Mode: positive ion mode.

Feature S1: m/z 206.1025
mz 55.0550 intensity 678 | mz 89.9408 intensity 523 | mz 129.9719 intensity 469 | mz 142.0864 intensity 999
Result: Ion formula probably C8H16NO5+.
Peaks:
  142.0864 C7H12NO2+ loss of CH2O2 + H2O
  55.0550 C4H7+
